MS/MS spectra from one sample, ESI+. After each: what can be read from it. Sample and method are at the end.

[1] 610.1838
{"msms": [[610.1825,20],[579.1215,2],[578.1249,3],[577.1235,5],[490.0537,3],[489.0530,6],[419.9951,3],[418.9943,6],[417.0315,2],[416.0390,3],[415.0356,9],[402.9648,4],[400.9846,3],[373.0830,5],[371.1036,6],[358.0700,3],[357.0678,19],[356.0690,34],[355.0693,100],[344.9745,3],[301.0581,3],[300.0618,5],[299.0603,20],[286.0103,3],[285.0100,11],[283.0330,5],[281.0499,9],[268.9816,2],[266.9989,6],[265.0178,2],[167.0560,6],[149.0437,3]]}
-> Likely siloxane background ion. (p = 0.95). Eluted at 1786 s.

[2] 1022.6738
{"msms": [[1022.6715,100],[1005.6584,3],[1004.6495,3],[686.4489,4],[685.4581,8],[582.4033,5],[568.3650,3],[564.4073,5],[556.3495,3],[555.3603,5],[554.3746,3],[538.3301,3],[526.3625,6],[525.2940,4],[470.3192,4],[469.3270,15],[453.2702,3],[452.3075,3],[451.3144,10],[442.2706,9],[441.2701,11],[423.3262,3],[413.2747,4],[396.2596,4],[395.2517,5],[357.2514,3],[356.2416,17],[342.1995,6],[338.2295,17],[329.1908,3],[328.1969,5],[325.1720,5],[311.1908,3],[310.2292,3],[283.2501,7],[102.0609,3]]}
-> [M+H]+ of C52H91N7O13; probably Surfactin B, CC(C)CCCCCCCCC1CC(=O)NC(CCC(=O)O)C(=O)NC(CC(C)C)C(=O)NC(CC(C)C)C(=O)NC(C(C)C)C(=O)NC(CC(=O)O)C(=O)NC(CC(C)C)C(=O)NC(CC(C)C)C(=O)O1 or a near isomer. Likely class: Peptidomimetics. (p = 0.75). Eluted at 1821 s.
Peak assignments: 283.2501 C15H31N4O+ | 311.1908 C11H27N4O6+ | 1004.6495 C52H90N7O12+ (loss of H2O) | 1022.6715 C52H92N7O13+ precursor
Ranked candidates for C52H91N7O13 [M+H]+: Surfactin B, CC(C)CCCCCCCCC1CC(=O)NC(CCC(=O)O)C(=O)NC(CC(C)C)C(=O)NC(CC(C)C)C(=O)NC(C(C)C)C(=O)NC(CC(=O)O)C(=O)NC(CC(C)C)C(=O)NC(CC(C)C)C(=O)O1, p=49% | Surfactin, CCCCCCCCCCCC1CC(=O)NC(CCC(=O)O)C(=O)NC(CC(C)C)C(=O)NC(CC(C)C)C(=O)NC(C(C)C)C(=O)NC(CC(=O)O)C(=O)NC(CC(C)C)C(=O)NC(CC(C)C)C(=O)O1, p=6% | none of these, p=45%

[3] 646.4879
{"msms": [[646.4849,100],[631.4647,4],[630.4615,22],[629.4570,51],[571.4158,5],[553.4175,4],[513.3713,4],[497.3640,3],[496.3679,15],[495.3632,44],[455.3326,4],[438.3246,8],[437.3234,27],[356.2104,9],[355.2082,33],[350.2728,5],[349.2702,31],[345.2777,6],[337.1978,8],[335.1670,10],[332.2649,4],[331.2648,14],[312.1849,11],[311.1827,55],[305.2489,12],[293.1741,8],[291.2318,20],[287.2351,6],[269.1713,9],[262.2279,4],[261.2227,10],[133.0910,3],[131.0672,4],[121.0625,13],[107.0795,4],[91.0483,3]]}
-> Ion formula probably C35H68NO9+. (p = 0.63). Eluted at 1787 s.
Peak assignments: 121.0625 C8H9O+ | 261.2227 C18H29O+ | 269.1713 C15H25O4+ | 287.2351 C20H31O+ | 291.2318 C19H31O2+ | 293.1741 C17H25O4+ | 305.2489 C20H33O2+ | 311.1827 C17H27O5+ | 331.2648 C22H35O2+ | 335.1670 C15H27O8+ | 337.1978 C19H29O5+ | 345.2777 C23H37O2+ | 349.2702 C22H37O3+ | 455.3326 C26H47O6+ (loss of C9H21NO3) | 497.3640 C25H53O9+ (loss of C10H15N) | 513.3713 C29H53O7+ (loss of C6H15NO2) | 571.4158 C32H59O8+ (loss of C3H9NO) | 629.4570 C35H65O9+ (loss of NH3) | 646.4849 C35H68NO9+ precursor

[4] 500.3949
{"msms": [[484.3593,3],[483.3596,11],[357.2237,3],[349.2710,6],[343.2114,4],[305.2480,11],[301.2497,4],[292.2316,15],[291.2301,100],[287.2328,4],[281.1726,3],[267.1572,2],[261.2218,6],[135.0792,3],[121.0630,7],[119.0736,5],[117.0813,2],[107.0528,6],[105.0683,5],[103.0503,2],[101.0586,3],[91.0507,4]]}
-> Ion formula probably C28H54NO6+. Some main peaks are unassigned, so the spectrum may be mixed. Eluted at 1774 s.

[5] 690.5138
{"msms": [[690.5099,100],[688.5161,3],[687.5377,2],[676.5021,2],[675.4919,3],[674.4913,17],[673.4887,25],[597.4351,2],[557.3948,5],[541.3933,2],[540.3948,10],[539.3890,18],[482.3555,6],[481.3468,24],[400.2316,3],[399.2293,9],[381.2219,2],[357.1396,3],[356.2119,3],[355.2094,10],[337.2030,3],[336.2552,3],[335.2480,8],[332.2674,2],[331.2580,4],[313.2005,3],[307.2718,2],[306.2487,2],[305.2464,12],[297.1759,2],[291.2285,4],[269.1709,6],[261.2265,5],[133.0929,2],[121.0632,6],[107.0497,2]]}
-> Ion formula probably C37H72NO10+. (p = 0.51). Eluted at 1773 s.
Peak assignments: 107.0497 C7H7O+ | 121.0632 C8H9O+ | 269.1709 C15H25O4+ | 291.2285 C19H31O2+ | 305.2464 C20H33O2+ | 313.2005 C17H29O5+ | 331.2580 C22H35O2+ | 336.2552 C20H34NO3+ | 355.2094 C19H31O6+ | 597.4351 C34H61O8+ (loss of C3H11NO2) | 673.4887 C37H69O10+ (loss of NH3) | 676.5021 C36H70NO10+ (loss of CH2) | 690.5099 C37H72NO10+ precursor

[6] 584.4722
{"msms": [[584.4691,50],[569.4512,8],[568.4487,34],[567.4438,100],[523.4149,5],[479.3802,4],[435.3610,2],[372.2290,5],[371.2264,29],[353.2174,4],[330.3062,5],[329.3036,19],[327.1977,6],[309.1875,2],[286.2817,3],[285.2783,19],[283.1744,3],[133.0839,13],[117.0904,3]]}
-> [M+NH4]+ of C30H62O9; a weak lead is CCCCCCCCCCCCCCOCCOCCOCCOCCOCCOCCOCCOCCO or something close to it. Likely class: Organooxygen compounds. (p = 0.56). Eluted at 1822 s.
Peak assignments: 133.0839 C6H13O3+ | 285.2783 C18H37O2+ | 327.1977 C14H31O8+ | 371.2264 C16H35O9+ | 523.4149 C28H59O8+ (loss of C2H7NO) | 567.4438 C30H63O9+ (loss of NH3) | 584.4691 C30H66NO9+ precursor
Ranked candidates for C30H62O9 [M+NH4]+: CCCCCCCCCCCCCCOCCOCCOCCOCCOCCOCCOCCOCCO, p=56% | none of these, p=44%

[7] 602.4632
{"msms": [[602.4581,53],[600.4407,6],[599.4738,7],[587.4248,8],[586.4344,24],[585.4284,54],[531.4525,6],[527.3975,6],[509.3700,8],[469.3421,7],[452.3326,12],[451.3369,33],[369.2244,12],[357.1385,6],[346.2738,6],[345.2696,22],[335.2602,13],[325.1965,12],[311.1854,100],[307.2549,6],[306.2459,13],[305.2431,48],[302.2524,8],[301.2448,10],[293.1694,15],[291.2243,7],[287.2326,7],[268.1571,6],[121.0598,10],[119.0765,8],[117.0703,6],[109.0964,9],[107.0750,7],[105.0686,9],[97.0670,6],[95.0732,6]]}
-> Ion formula probably C33H64NO8+. (p = 0.65). Eluted at 1791 s.
Peak assignments: 105.0686 C8H9+ | 117.0703 C9H9+ | 287.2326 C20H31O+ | 305.2431 C20H33O2+ | 311.1854 C17H27O5+ | 527.3975 C30H55O7+ (loss of C3H9NO) | 585.4284 C33H61O8+ (loss of NH3) | 602.4581 C33H64NO8+ precursor

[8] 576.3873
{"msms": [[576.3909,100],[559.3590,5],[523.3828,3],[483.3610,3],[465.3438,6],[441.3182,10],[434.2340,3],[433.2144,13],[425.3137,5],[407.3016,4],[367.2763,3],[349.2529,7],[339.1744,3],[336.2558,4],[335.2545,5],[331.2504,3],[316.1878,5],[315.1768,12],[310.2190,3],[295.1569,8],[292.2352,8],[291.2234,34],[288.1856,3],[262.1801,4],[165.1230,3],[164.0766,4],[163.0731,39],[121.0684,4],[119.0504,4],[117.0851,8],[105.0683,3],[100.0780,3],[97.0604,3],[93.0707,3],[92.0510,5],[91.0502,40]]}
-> Ion formula probably C33H54NO7+. A better scan would help confirm this. (p = 0.88). Eluted at 1831 s.
Peak assignments: 93.0707 C7H9+ | 105.0683 C8H9+ | 119.0504 C8H7O+ | 163.0731 C10H11O2+ | 262.1801 C16H24NO2+ | 310.2190 C14H32NO6+ | 315.1768 C16H27O6+ | 316.1878 C19H26NO3+ | 335.2545 C21H35O3+ | 349.2529 C18H37O6+ | 425.3137 C32H41+ (loss of CH13NO7) | 483.3610 C28H51O6+ (loss of C5H3NO) | 559.3590 C33H51O7+ (loss of NH3) | 576.3909 C33H54NO7+ precursor

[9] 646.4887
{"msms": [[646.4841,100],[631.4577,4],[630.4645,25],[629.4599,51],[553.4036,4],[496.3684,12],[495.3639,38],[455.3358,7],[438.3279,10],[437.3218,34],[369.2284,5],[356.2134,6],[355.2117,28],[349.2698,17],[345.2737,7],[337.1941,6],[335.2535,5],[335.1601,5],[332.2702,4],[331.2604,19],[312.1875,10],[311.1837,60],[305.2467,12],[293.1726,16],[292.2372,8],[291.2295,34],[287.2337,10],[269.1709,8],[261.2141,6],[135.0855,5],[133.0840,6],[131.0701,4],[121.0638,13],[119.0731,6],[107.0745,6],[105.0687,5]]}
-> Ion formula probably C35H68NO9+. (p = 0.63). Eluted at 1795 s.
Peak assignments: 105.0687 C8H9+ | 121.0638 C8H9O+ | 131.0701 C6H11O3+ | 269.1709 C15H25O4+ | 287.2337 C20H31O+ | 291.2295 C19H31O2+ | 293.1726 C17H25O4+ | 305.2467 C20H33O2+ | 311.1837 C17H27O5+ | 331.2604 C22H35O2+ | 335.2535 C21H35O3+ | 345.2737 C23H37O2+ | 349.2698 C22H37O3+ | 355.2117 C19H31O6+ | 455.3358 C26H47O6+ (loss of C9H21NO3) | 553.4036 C32H57O7+ (loss of C3H11NO2) | 629.4599 C35H65O9+ (loss of NH3) | 646.4841 C35H68NO9+ precursor

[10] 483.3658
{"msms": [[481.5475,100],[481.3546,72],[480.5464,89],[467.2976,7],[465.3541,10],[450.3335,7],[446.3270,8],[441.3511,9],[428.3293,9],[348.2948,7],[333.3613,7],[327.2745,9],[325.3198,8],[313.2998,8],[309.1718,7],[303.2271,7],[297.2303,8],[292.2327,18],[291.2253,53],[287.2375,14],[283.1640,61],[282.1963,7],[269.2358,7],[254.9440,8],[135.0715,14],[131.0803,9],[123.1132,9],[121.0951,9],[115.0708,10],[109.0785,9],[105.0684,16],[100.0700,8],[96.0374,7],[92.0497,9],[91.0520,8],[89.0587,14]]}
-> Mass differences fit H2O to 465.3541. By mass alone: 121.0951 C4H13N2O2+, 89.0587 C4H9O2+. Eluted at 1787 s.

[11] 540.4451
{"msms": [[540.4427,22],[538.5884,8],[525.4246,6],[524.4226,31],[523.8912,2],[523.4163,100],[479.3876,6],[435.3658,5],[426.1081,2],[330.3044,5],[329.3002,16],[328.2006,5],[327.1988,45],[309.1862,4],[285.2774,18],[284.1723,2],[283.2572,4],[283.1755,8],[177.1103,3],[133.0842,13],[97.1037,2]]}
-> [M+NH4]+ of C28H58O8; a weak lead is CCCCCCCCCCCCCCOCCOCCOCCOCCOCCOCCOCCO or something close to it. Likely class: Organooxygen compounds. (p = 0.65). Eluted at 1825 s.
Peak assignments: 283.1755 C12H27O7+ | 285.2774 C18H37O2+ | 327.1988 C14H31O8+ | 435.3658 C24H51O6+ (loss of C4H11NO2) | 479.3876 C26H55O7+ (loss of C2H7NO) | 523.4163 C28H59O8+ (loss of NH3) | 540.4427 C28H62NO8+ precursor
Ranked candidates for C28H58O8 [M+NH4]+: CCCCCCCCCCCCCCOCCOCCOCCOCCOCCOCCOCCO, p=65% | none of these, p=35%

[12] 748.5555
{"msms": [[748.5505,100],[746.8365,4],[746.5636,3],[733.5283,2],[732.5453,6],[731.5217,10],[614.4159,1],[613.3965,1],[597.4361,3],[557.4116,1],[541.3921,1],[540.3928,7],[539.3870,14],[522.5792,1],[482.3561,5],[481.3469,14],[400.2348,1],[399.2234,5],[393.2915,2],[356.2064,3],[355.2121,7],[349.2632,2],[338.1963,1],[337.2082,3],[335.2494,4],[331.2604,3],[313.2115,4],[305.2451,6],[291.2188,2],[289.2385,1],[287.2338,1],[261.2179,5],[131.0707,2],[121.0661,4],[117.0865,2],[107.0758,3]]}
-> Mass differences fit NH3 to 731.5217. Formula candidates: C40H79NO9P+ (88% of fragment height). Eluted at 1828 s.

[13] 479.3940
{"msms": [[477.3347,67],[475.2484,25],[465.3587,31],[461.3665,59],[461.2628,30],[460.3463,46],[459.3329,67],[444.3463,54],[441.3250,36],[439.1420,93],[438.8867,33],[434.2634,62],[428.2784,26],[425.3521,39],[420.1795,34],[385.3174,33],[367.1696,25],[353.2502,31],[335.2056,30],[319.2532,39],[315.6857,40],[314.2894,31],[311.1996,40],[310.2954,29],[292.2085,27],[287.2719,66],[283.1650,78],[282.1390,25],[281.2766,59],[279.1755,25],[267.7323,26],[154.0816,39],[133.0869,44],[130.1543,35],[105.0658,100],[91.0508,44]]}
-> Ion formula probably C26H55O7+. This ion alone may not settle the call. Some main peaks are unassigned, so the spectrum may be mixed. Eluted at 1832 s.

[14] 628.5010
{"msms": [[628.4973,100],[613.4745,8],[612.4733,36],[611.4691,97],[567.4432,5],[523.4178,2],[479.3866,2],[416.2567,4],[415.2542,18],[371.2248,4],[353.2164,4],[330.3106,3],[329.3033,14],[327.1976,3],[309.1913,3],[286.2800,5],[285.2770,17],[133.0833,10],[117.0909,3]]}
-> [M+NH4]+ of C32H66O10; a weak lead is CCCCCCCCCCCCCCOCCOCCOCCOCCOCCOCCOCCOCCOCCO or something close to it. Likely class: Organooxygen compounds. (p = 0.53). Eluted at 1815 s.
Peak assignments: 285.2770 C18H37O2+ | 329.3033 C20H41O3+ | 415.2542 C18H39O10+ | 567.4432 C30H63O9+ (loss of C2H7NO) | 611.4691 C32H67O10+ (loss of NH3) | 628.4973 C32H70NO10+ precursor
Ranked candidates for C32H66O10 [M+NH4]+: CCCCCCCCCCCCCCOCCOCCOCCOCCOCCOCCOCCOCCOCCO, p=53% | none of these, p=47%

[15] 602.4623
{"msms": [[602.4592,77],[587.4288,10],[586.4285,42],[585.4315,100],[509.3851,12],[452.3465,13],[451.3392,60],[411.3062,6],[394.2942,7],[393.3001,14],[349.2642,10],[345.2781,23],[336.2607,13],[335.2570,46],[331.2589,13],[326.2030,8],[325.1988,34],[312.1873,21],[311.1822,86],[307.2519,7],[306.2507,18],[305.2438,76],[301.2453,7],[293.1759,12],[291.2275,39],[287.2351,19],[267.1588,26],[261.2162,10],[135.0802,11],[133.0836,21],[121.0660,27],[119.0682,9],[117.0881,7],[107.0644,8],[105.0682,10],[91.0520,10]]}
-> Ion formula probably C33H64NO8+. (p = 0.65). Eluted at 1813 s.
Peak assignments: 91.0520 C7H7+ | 105.0682 C8H9+ | 119.0682 C5H11O3+ | 121.0660 C8H9O+ | 135.0802 C9H11O+ | 267.1588 C15H23O4+ | 287.2351 C20H31O+ | 291.2275 C19H31O2+ | 305.2438 C20H33O2+ | 311.1822 C17H27O5+ | 325.1988 C18H29O5+ | 331.2589 C22H35O2+ | 411.3062 C24H43O5+ (loss of C9H21NO3) | 509.3851 C30H53O6+ (loss of C3H11NO2) | 585.4315 C33H61O8+ (loss of NH3) | 586.4285 C32H60NO8+ (loss of CH4) | 602.4592 C33H64NO8+ precursor

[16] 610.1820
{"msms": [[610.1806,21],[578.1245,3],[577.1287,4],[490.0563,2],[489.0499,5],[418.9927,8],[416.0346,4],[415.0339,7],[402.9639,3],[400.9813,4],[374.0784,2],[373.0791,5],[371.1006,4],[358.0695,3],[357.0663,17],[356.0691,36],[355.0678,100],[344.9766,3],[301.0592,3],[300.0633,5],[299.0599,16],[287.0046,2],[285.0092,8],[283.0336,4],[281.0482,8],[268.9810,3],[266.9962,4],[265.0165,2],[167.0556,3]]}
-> Likely siloxane background ion. (p = 0.95). Eluted at 1772 s.

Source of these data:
Species: Bacteria (unidentified marine isolate)
Instrument: micrOTOF-Q II
Preparation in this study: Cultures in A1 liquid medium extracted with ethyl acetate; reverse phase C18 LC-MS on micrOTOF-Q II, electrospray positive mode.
Study design: Marine bacteria isolates were grown in A1 liquid medium and extracted with ethyl acetate for molecular networking. Isolates are annotated with insecticidal and cytotoxic activity and origin.
Run details: method: C18 reverse phase, ESI positive, micrOTOF-Q II; insecticidal activity class: C; medium: A1 liquid medium; extract: ethyl acetate; material: bacterial culture extract
Data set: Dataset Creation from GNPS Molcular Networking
